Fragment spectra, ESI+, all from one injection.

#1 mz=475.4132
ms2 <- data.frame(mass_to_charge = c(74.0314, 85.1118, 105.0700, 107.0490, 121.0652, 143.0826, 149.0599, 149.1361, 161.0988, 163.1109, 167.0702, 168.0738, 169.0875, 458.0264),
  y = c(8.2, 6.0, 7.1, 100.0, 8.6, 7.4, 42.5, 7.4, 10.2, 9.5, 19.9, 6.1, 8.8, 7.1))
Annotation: Likely formula C31H54O3 ([M+H]+, ion C31H55O3+). Class: Fatty Acyls. This scan alone may not settle the call. Confidence 0.88. Eluted at 19.1 min.
Fragment ions: 167.0702 = C9H11O3+; 163.1109 = C11H15O+; 149.0599 = C9H9O2+; 121.0652 = C8H9O+; 107.0490 = C7H7O+; 105.0700 = C8H9+
Structure candidates for C31H54O3 [M+H]+, most likely first: 44% octadecyl 3-(3-tert-butyl-4-hydroxyphenyl)propanoate, CCCCCCCCCCCCCCCCCCOC(=O)CCc1ccc(O)c(C(C)(C)C)c1; 4% octadecyl 3-(3-butyl-4-hydroxyphenyl)propanoate, CCCCCCCCCCCCCCCCCCOC(=O)CCc1ccc(O)c(CCCC)c1; 3% octadecyl 3-(2-tert-butyl-4-hydroxyphenyl)propanoate, CCCCCCCCCCCCCCCCCCOC(=O)CCc1ccc(O)cc1C(C)(C)C; 49% other

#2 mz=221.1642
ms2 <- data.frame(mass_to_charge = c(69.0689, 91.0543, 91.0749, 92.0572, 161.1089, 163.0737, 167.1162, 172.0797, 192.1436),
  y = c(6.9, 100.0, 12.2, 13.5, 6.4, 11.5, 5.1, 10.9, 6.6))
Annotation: The ion is C13H21N2O+. This scan alone may not settle the call. Confidence 0.97. Eluted at 19.1 min.
Fragment ions: 167.1162 = C9H15N2O+ (loss of C4H6); 91.0543 = C7H7+; 69.0689 = C5H9+

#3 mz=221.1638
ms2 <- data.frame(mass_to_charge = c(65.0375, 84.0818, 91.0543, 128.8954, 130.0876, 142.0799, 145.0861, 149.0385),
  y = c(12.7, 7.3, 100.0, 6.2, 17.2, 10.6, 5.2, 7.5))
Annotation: Likely formula C13H20N2O ([M+H]+, ion C13H21N2O+). Confidence 0.73. Eluted at 19.1 min.
Fragment ions: 91.0543 = C7H7+; 84.0818 = C5H10N+; 65.0375 = C5H5+

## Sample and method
Source: Nepenthes x ventrata
MS platform: Bruker Daltonics maXis series
Preparation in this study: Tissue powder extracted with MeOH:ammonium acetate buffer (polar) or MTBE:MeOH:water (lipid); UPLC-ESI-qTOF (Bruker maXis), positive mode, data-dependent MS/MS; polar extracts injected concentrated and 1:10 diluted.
Method: diluted 1:10 injection, positive mode
Material: leaf blade
Treatment: fed Drosophila melanogaster
Time: 72 h
Extract: non-polar (MTBE)
Dataset: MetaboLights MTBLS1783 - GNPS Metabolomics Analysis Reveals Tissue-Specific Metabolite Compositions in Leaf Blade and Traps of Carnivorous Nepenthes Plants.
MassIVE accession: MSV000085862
